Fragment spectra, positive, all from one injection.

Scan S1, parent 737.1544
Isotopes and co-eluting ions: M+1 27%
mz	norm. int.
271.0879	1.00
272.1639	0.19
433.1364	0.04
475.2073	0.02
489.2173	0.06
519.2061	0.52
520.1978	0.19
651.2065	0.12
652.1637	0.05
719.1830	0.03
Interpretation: Tentative formulas, best first: C24H39N2O20P2+, score 0.08. It comes off at 2963 s. Energy setting: 35.

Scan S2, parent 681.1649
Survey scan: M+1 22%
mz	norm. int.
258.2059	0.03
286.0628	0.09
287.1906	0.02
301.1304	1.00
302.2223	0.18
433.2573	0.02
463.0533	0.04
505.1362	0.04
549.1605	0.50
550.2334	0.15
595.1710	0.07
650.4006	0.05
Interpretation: Tentative composition C30H33O18+. A better scan would help confirm this. It comes off at 2930 s. Energy setting: 35.

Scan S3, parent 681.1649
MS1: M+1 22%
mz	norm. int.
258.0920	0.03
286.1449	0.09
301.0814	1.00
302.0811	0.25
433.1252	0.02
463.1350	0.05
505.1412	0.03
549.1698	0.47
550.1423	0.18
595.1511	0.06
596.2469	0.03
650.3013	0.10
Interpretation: Tentative composition C30H33O18+. A better scan would help confirm this. Much of the strong signal is not assigned to this ion. It comes off at 2932 s. Energy setting: 35.

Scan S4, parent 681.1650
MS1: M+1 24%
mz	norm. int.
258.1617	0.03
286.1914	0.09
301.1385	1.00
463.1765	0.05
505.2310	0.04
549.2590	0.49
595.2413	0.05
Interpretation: Tentative composition C30H33O18+. A better scan would help confirm this. Much of the strong signal is not assigned to this ion. It comes off at 2933 s. Energy setting: 35.

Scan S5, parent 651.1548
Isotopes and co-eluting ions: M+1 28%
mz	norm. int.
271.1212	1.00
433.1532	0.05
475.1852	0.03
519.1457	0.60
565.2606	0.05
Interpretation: Tentative formulas, best first: C23H32N4O16P+, score 0.11. It comes off at 2967 s. Energy setting: 35.

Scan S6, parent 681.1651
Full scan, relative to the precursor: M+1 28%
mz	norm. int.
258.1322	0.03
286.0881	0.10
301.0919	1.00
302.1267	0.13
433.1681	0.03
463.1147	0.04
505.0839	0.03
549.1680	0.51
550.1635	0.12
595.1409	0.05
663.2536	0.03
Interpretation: Tentative formulas, best first: C24H34N4O17P+, score 0.11. It comes off at 2958 s. Energy setting: 35.

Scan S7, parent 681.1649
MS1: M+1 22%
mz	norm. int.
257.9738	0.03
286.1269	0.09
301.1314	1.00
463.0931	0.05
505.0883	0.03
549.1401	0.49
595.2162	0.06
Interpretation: Tentative composition C30H33O18+. A better scan would help confirm this. Much of the strong signal is not assigned to this ion. It comes off at 2930 s. Energy setting: 35.

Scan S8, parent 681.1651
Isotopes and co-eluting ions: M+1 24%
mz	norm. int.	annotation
258.1643	0.03
286.1354	0.09
301.0920	1.00	C13H17O8+
433.2115	0.02
463.2006	0.05
505.1718	0.03
549.1391	0.50	C29H25O11+ (loss of CH8O7)
595.1447	0.06
Interpretation: Tentative composition C30H33O18+. A better scan would help confirm this. Confidence 0.73. It comes off at 2935 s. Energy setting: 35.
Chance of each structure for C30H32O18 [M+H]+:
Chrysoeriol 7-O-(6''-malonyl-apiosyl-glucoside), COc1cc(-c2cc(=O)c3c(O)cc(OC4OC(COC(=O)CC(=O)O)C(O)C(O)C4OC4OCC(O)(CO)C4O)cc3o2)ccc1O: 10%
something else: 90%

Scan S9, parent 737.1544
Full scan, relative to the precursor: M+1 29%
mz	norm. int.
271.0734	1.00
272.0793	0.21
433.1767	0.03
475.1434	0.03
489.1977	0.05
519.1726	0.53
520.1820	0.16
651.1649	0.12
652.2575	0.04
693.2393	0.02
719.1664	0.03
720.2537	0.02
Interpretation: Tentative formulas, best first: C26H34N4O19P+, score 0.10. It comes off at 2959 s. Energy setting: 35.

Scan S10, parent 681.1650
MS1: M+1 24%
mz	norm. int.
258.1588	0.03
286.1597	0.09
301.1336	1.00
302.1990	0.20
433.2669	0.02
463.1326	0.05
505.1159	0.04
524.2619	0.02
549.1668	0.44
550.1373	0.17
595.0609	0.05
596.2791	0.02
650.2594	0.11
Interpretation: Tentative composition C30H33O18+. A better scan would help confirm this. Much of the strong signal is not assigned to this ion. It comes off at 2933 s. Energy setting: 35.

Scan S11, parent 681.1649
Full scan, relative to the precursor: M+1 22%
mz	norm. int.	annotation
258.1158	0.03
286.0559	0.10
301.0915	1.00	C13H17O8+
433.2756	0.02
463.0969	0.06
505.1319	0.04
549.2589	0.51
595.2741	0.06
Interpretation: Tentative composition C30H33O18+. A better scan would help confirm this. Confidence 0.73. It comes off at 2932 s. Energy setting: 35.
Chance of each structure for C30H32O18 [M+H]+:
Chrysoeriol 7-O-(6''-malonyl-apiosyl-glucoside), COc1cc(-c2cc(=O)c3c(O)cc(OC4OC(COC(=O)CC(=O)O)C(O)C(O)C4OC4OCC(O)(CO)C4O)cc3o2)ccc1O: 10%
something else: 90%

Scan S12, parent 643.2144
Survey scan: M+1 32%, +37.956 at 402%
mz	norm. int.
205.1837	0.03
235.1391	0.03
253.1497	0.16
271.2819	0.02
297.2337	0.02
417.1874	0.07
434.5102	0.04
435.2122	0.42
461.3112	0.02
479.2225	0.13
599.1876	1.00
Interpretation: Unknown. It comes off at 2944 s. Energy setting: 35.

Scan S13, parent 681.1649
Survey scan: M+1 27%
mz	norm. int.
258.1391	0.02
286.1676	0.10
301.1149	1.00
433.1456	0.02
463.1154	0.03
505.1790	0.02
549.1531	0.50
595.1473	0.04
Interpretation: Tentative formulas, best first: C24H34N4O17P+, score 0.20. It comes off at 2954 s. Energy setting: 35.

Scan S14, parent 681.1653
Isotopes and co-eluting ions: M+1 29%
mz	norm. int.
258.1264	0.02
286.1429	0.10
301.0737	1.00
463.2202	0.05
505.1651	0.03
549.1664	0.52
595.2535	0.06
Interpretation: Tentative formulas, best first: C22H39N2O18P2+, score 0.17. It comes off at 2966 s. Energy setting: 35.

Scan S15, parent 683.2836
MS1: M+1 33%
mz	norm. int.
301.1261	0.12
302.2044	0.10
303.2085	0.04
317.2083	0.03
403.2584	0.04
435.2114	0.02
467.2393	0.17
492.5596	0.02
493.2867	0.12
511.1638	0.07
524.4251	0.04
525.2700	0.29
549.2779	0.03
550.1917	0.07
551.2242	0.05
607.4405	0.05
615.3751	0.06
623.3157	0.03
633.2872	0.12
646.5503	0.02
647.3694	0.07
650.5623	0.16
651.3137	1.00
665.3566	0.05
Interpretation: Unknown. It comes off at 2946 s. Energy setting: 35.

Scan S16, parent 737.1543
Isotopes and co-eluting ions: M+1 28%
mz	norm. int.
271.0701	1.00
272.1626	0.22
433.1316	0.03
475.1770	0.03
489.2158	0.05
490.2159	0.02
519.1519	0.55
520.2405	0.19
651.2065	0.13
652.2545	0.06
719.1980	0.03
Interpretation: Tentative formulas, best first: C24H39N2O20P2+, score 0.15. It comes off at 2955 s. Energy setting: 35.

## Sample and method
Listed for the study as a whole: Petroselinum crispum, blank sample
MS platform: LTQ-FT (Thermo Fisher Scientific)
Sample: organism: Petroselinum crispum; treatment: cultivation shelf grown, 15N labeled; tissue: shoot
Data set: LC-MS analysis of parsley
